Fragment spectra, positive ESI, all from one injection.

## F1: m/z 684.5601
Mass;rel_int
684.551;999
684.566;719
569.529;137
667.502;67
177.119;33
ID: Reads as inorganic or metal-containing ion. (p = 0.65). tR 520 s.

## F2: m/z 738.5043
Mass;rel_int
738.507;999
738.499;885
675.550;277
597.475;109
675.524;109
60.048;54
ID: Ion formula probably C41H73NO8P+. tR 452 s.

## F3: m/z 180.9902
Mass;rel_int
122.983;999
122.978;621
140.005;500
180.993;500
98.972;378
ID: Reads as inorganic or metal-containing ion. (p = 0.65). tR 1073 s.

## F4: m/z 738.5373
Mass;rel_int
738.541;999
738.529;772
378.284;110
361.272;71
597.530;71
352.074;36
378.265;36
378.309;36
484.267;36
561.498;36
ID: Ion formula probably C42H77NO7P+. tR 688 s.

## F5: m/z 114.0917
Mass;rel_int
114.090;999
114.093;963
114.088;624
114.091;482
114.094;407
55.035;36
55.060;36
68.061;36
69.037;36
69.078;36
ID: Ion formula probably C6H12NO+. tR 467 s.

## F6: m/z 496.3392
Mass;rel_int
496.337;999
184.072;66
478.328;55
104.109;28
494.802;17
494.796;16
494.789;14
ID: Ion formula probably C24H51NO7P+. tR 172 s.

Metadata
Organism: Homo sapiens
Study design: Plasma lipidomics of women with cervical intraepithelial neoplasia grades 1 and 2/3, cervical cancer, and healthy controls. The study asks how plasma lipids change along progression from normal to precancer to cancer.
Preparation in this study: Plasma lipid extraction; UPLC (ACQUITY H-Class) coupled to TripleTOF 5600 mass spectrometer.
This injection: material: plasma
Data set: Comparable plasma lipid changes in patients with high-grade cervical intraepithelial neoplasia and patients with cervical cancer
Repository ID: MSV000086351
